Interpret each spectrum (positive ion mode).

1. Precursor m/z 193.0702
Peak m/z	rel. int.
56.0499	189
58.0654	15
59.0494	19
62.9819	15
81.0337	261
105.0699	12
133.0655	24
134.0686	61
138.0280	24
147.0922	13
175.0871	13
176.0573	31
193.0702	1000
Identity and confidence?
By mass alone: 81.0337 C5H5O+, 59.0494 C3H7O+, 58.0654 C3H8N+, 56.0499 C3H6N+. It comes off at 429 s.

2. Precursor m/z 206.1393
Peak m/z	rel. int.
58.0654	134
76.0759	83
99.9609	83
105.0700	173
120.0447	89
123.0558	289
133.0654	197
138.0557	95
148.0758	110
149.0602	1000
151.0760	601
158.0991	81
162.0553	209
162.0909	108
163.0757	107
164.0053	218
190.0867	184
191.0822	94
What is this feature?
By mass alone: 76.0759 C3H10NO+, 58.0654 C3H8N+. It comes off at 432 s.

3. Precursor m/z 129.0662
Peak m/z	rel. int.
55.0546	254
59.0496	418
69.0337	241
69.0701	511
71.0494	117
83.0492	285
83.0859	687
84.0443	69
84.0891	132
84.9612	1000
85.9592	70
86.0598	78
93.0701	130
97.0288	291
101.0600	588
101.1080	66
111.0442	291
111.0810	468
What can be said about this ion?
The ion is C5H9N2O2+. It comes off at 427 s.

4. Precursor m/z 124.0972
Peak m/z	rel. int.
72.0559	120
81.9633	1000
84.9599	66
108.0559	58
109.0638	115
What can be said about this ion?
Not annotated. It comes off at 425 s.

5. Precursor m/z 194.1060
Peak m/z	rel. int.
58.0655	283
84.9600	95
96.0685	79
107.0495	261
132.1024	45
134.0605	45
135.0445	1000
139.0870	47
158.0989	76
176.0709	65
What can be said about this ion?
By mass alone: 58.0655 C3H8N+. It comes off at 433 s.

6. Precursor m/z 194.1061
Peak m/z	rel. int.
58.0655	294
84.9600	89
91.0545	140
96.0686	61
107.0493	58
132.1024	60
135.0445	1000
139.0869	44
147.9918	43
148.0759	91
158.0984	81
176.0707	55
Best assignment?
By mass alone: 148.0759 C9H10NO+, 58.0655 C3H8N+. It comes off at 428 s.

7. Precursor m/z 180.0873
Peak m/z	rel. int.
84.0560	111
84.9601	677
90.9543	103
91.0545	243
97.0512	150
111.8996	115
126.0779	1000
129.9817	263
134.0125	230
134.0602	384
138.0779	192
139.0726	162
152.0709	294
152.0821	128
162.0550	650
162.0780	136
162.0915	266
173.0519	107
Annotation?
By mass alone: 162.0780 C7H8N5+, 152.0821 C7H10N3O+, 138.0779 C5H8N5+, 97.0512 C3H5N4+, 84.0560 C3H6N3+. It comes off at 434 s.

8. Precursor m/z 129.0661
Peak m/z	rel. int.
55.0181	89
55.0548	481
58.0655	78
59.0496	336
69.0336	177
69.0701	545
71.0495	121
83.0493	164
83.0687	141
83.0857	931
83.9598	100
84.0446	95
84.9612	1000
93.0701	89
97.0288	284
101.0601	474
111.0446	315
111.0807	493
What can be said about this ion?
The ion is C5H9N2O2+. It comes off at 436 s.

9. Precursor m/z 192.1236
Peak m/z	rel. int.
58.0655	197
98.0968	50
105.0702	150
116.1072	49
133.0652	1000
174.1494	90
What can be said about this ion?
Best ion formula, uncertain: C8H18NO4+. This spectrum alone may not be enough to confirm it. It comes off at 430 s.

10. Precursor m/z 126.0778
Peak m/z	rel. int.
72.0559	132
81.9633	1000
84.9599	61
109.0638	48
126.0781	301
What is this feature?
Likely formula C4H7N5 ([M+H]+, ion C4H8N5+). Much of the strong signal is not assigned to this ion. It comes off at 429 s.

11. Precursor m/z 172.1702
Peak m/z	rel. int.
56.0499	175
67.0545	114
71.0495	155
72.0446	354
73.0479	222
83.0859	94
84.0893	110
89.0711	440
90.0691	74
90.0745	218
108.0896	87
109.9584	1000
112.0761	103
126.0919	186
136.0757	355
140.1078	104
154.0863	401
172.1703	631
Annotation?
Best ion formula, uncertain: C10H22NO+. It comes off at 430 s.

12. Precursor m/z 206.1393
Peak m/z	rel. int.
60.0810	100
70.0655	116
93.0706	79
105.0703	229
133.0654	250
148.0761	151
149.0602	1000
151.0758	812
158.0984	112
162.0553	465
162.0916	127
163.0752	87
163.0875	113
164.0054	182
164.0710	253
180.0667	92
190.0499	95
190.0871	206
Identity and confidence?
Losses from the precursor: C6H10O4 to 60.0810. By mass alone: 70.0655 C4H8N+, 60.0810 C3H10N+. It comes off at 435 s.

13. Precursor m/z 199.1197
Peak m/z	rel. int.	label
69.0702	137	C5H9+ loss of C3H6N4O2
74.0966	542	C4H12N+ loss of C4H3N3O2
83.0856	54	C6H11+ loss of C2H4N4O2
100.0760	1000	C5H10NO+ loss of C3H5N3O
109.0764	249	C6H9N2+ loss of C2H6N2O2
111.1170	59
154.0868	55
181.0988	66
What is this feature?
Likely formula C8H14N4O2 ([M+H]+, ion C8H15N4O2+). (p = 0.85). It comes off at 432 s.

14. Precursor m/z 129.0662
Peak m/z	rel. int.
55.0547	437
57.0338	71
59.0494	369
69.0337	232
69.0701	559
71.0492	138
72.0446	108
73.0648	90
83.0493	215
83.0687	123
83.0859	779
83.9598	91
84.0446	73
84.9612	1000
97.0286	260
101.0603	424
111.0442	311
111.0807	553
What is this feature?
The ion is C5H9N2O2+. It comes off at 431 s.

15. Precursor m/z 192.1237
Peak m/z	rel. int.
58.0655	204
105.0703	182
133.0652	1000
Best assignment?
Best ion formula, uncertain: C8H18NO4+. This spectrum alone may not be enough to confirm it. It comes off at 435 s.

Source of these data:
Mass spectrometer: Q Exactive
Preparation in this study: Wastewater effluent samples, LC-HRMS/MS on Q Exactive, positive ionisation mode.
Material: wastewater effluent
Method: positive mode LC-MS/MS Q Exactive
Title: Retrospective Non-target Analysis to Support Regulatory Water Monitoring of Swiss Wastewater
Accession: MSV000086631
